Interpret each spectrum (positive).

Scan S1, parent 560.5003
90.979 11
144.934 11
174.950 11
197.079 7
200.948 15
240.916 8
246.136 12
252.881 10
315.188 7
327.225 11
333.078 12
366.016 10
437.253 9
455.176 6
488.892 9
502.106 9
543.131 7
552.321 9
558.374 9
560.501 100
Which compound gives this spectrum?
The ion is C34H67NNaO3+. This ion alone may not settle the call. Retention time: 398 s.

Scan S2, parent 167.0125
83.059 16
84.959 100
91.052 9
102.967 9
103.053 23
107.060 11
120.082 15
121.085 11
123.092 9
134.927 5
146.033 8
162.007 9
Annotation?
Likely inorganic or metal-containing ion. Retention time: 328 s.

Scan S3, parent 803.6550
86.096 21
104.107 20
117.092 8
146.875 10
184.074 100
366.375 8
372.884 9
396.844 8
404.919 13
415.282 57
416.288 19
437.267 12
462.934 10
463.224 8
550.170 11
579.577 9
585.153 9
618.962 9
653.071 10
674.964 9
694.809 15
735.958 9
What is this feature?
By mass alone: 117.092 C6H13O2+, 104.107 C5H14NO+, 86.096 C5H12N+. Possible markers: 104.107 (choline). Retention time: 366 s.

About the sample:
MS platform: maXis
Sample: time: 72 h anaerobic incubation; extract: methanol; strain: Collinsella sp. 4_8_47FAA; method: polar C18 reverse phase, positive ESI, maXis Q-ToF; medium: fecal culture medium with bile salts; run type: medium control
Title: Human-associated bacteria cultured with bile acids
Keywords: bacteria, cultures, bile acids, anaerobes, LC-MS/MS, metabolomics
